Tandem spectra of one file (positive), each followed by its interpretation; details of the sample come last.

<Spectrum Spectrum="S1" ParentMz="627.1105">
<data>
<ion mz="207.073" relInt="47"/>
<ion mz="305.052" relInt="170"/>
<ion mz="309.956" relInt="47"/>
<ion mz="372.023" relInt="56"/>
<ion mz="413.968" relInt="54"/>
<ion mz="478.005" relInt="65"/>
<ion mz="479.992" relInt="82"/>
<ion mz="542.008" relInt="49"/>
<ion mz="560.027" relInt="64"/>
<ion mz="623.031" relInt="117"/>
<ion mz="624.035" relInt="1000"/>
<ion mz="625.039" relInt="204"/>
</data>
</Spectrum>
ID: Ion formula probably C20H29N4O15P2+. A better scan would help confirm this. Much of the strong signal is not assigned to this ion. Observed at 41 s.

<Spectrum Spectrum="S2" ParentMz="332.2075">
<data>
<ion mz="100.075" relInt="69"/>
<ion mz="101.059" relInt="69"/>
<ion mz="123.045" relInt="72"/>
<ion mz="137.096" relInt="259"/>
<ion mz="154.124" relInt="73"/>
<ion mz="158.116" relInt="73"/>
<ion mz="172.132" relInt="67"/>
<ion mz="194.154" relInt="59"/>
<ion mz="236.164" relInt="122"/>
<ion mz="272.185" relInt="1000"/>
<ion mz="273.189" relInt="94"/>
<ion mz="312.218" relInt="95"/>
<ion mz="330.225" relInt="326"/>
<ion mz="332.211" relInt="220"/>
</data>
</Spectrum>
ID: Ion C16H30NO6+, likely [M+H]+ of C16H29NO6; structure open. A better scan would help confirm this. Observed at 186 s.
Peaks: m/z 100.075 C5H10NO+; m/z 101.059 C5H9O2+; m/z 123.045 C7H7O2+; m/z 137.096 C9H13O+ (C7H17NO5 lost); m/z 154.124 C9H16NO+ (C7H14O5 lost); m/z 172.132 C9H18NO2+ (C7H12O4 lost); m/z 194.154 C12H20NO+ (C4H10O5 lost); m/z 236.164 C14H22NO2+ (C2H8O4 lost); m/z 272.185 C14H26NO4+ (C2H4O2 lost); m/z 332.211 C16H30NO6+ precursor

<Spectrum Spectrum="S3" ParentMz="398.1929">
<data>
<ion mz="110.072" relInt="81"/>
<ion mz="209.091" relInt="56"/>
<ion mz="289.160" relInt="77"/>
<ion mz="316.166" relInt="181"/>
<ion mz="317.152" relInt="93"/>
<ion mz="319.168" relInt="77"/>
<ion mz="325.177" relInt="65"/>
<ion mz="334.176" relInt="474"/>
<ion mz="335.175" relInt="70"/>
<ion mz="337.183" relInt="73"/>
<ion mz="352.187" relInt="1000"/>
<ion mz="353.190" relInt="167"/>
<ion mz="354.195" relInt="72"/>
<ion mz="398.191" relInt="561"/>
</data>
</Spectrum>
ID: Ion formula probably C18H28N3O7+. Observed at 161 s.
Peaks: m/z 110.072 C5H8N3+; m/z 209.091 C10H13N2O3+ (C8H15NO4 lost); m/z 316.166 C17H22N3O3+ (CH6O4 lost); m/z 317.152 C17H21N2O4+ (CH7NO3 lost); m/z 319.168 C17H23N2O4+ (CH5NO3 lost); m/z 325.177 C16H25N2O5+ (C2H3NO2 lost); m/z 334.176 C17H24N3O4+ (CH2O2 + H2O lost); m/z 352.187 C17H26N3O5+ (CH2O2 lost); m/z 398.191 C18H28N3O7+ precursor

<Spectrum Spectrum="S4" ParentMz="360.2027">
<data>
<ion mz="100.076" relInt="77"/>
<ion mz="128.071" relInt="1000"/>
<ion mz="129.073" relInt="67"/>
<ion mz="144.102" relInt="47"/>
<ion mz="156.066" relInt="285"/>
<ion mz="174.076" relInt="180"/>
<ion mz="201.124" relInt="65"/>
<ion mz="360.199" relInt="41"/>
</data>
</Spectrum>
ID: Ion C17H30NO7+, likely [M+H]+ of C17H29NO7; structure open. Observed at 187 s.
Peaks: m/z 100.076 C5H10NO+; m/z 128.071 C6H10NO2+; m/z 144.102 C7H14NO2+; m/z 156.066 C7H10NO3+; m/z 174.076 C7H12NO4+ (C10H18O3 lost); m/z 360.199 C17H30NO7+ precursor

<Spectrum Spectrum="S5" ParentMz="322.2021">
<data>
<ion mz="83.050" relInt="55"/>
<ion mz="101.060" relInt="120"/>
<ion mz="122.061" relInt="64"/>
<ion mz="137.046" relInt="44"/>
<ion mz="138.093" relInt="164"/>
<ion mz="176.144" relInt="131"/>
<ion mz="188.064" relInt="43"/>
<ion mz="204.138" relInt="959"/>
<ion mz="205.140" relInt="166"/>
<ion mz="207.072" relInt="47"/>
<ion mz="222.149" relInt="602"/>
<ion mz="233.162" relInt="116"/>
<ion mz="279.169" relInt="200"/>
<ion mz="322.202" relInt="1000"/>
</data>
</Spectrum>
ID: Ion formula probably C18H28NO4+. Observed at 191 s.
Structure candidates for C18H27NO4 [M+H]+, most likely first: CCCCCCC1=CC(=NOC(=O)CCCOC)C(C)=CC1=O, p=12%; something else, p=88%
Peaks: m/z 83.050 C5H7O+; m/z 101.060 C5H9O2+; m/z 122.061 C7H8NO+; m/z 176.144 C12H18N+ (C6H10O4 lost); m/z 204.138 C13H18NO+ (C5H10O3 lost); m/z 222.149 C13H20NO2+ (C5H8O2 lost); m/z 322.202 C18H28NO4+ precursor

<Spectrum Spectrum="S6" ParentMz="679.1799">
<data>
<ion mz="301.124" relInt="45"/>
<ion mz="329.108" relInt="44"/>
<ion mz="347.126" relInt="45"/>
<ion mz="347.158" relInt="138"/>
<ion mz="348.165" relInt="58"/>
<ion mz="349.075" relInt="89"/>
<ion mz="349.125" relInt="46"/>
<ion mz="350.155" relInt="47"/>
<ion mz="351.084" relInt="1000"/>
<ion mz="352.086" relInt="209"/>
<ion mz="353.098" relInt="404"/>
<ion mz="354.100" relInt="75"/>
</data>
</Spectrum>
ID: Ion formula probably C36H32NaO12+. Observed at 211 s.

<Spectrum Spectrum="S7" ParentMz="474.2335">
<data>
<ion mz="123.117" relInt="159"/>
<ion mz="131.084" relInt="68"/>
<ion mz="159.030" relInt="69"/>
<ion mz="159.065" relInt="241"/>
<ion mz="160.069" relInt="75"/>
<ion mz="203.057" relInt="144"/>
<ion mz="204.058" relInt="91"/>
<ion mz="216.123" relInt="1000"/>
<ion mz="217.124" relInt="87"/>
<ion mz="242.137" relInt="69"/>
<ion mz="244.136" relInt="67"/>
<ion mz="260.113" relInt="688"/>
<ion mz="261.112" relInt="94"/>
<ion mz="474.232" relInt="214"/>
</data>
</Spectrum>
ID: Fragments with one fitting formula: 123.117 C9H15+. No confident formula. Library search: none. Observed at 191 s.

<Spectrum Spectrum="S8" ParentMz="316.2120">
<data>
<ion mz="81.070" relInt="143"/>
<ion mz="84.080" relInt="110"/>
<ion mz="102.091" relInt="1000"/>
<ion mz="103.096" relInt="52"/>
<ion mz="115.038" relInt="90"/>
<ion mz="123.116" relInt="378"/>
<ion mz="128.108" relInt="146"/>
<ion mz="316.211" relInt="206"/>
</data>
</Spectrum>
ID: Ion C16H30NO5+, likely [M+H]+ of C16H29NO5; structure open. Observed at 153 s.
Structure candidates for C16H29NO5 [M+H]+, most likely first: COC(=O)CCC(=O)OCCN1C(C)(C)CC(O)CC1(C)C, p=11%; CC1(C)CC(OC(=O)CCCC(=O)O)CC(C)(C)N1CCO (in silico), p=3%; COC(=O)CCC(=O)OC1CC(C)(C)N(CCO)C(C)(C)C1 (in silico), p=3%; something else, p=83%
Peaks: m/z 81.070 C6H9+; m/z 84.080 C5H10N+; m/z 102.091 C5H12NO+; m/z 115.038 C5H7O3+; m/z 123.116 C9H15+ (C7H15NO5 lost); m/z 128.108 C7H14NO+ (C9H16O4 lost); m/z 316.211 C16H30NO5+ precursor

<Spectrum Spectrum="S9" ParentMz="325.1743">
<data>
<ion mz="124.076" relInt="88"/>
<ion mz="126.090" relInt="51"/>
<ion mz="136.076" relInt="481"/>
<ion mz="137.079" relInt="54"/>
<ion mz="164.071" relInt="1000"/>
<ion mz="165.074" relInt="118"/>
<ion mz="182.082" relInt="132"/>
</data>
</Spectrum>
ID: Ion formula probably C16H25N2O5+. A better scan would help confirm this. Observed at 194 s.
Peaks: m/z 124.076 C7H10NO+; m/z 126.090 C7H12NO+ (C9H13NO4 lost); m/z 136.076 C8H10NO+ (C8H15NO4 lost); m/z 164.071 C9H10NO2+ (C7H15NO3 lost); m/z 182.082 C9H12NO3+ (C7H13NO2 lost)

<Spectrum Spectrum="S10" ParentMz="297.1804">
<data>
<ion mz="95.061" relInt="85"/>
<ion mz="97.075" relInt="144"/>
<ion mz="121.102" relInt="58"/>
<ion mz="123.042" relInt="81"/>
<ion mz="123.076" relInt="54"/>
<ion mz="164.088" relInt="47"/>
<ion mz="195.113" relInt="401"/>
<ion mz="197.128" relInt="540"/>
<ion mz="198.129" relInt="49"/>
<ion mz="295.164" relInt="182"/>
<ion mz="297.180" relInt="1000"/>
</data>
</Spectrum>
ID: Ion formula probably C15H25N2O4+. Observed at 155 s.
Peaks: m/z 95.061 C5H7N2+; m/z 97.075 C5H9N2+; m/z 121.102 C9H13+ (C6H12N2O4 lost); m/z 123.076 C3H11N2O3+ (C12H14O lost); m/z 195.113 C10H15N2O2+ (C5H10O2 lost); m/z 197.128 C10H17N2O2+ (C5H8O2 lost); m/z 297.180 C15H25N2O4+ precursor

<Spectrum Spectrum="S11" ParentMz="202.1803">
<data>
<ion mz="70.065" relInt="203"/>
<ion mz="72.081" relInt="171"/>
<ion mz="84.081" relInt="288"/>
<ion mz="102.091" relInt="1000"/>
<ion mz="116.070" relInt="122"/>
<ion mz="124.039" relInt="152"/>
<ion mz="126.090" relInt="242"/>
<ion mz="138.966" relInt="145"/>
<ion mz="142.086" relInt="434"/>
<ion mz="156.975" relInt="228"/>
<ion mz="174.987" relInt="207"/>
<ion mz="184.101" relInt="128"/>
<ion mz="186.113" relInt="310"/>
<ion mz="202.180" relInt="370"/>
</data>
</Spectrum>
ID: Ion C11H24NO2+, likely [M+H]+ of C11H23NO2; structure open. Observed at 16 s.

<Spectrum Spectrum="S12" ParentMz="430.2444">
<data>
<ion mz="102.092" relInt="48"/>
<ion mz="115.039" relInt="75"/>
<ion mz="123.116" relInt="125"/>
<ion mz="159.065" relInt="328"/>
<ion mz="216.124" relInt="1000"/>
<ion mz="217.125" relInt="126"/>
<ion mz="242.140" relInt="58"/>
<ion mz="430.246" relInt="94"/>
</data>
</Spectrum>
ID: Likely COC(=O)CCC(=O)OCCN1C(C)(C)CC(OC(=O)CCC(=O)OC)CC1(C)C (C21H35NO8, [M+H]+). Observed at 209 s.
Structure candidates for C21H35NO8 [M+H]+, most likely first: COC(=O)CCC(=O)OCCN1C(C)(C)CC(OC(=O)CCC(=O)OC)CC1(C)C, p=78%; something else, p=22%
Peaks: m/z 102.092 C5H12NO+; m/z 115.039 C5H7O3+; m/z 123.116 C9H15+; m/z 159.065 C7H11O4+; m/z 216.124 C10H18NO4+; m/z 242.140 C12H20NO4+ (C9H16O4 lost); m/z 430.246 C21H36NO8+ precursor

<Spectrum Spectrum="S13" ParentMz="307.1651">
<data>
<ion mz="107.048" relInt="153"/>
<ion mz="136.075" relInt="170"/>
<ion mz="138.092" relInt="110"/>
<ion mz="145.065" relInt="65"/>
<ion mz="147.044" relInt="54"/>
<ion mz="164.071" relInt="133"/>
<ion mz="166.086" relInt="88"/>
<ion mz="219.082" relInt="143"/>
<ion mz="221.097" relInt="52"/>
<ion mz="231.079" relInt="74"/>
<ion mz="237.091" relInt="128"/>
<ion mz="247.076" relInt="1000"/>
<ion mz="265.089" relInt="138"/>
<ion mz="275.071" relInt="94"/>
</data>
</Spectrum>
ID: Ion formula probably C16H23N2O4+. A better scan would help confirm this. Much of the strong signal is not assigned to this ion. Observed at 210 s.

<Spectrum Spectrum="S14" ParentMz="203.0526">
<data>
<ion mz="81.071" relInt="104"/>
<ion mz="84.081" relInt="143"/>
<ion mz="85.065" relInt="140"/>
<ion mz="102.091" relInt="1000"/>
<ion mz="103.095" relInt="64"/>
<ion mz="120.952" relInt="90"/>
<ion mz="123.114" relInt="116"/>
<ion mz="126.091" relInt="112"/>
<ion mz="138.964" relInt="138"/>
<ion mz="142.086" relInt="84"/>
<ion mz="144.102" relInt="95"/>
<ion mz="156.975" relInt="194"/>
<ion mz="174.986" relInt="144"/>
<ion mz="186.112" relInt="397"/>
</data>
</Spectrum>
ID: Reads as inorganic or metal-containing ion. A better scan would help confirm this. Observed at 14 s.

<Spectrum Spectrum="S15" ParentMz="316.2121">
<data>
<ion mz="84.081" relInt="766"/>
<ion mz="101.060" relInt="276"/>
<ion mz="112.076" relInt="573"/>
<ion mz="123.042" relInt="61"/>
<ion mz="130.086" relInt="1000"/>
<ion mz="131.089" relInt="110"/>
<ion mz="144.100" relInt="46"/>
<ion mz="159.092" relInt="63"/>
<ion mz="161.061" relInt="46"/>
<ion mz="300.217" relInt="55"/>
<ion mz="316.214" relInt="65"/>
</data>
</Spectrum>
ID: Ion formula probably C16H30NO5+. Observed at 192 s.
Peaks: m/z 84.081 C5H10N+; m/z 101.060 C5H9O2+; m/z 112.076 C6H10NO+; m/z 130.086 C6H12NO2+ (C10H18O3 lost); m/z 161.061 C10H9O2+ (C6H21NO3 lost); m/z 316.214 C16H30NO5+ precursor

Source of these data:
Organism or sample type: Ceratotherium simum simum
MS platform: maXis
Preparation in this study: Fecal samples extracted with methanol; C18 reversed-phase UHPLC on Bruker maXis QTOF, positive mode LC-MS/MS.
Material: feces
Extract: methanol
Method: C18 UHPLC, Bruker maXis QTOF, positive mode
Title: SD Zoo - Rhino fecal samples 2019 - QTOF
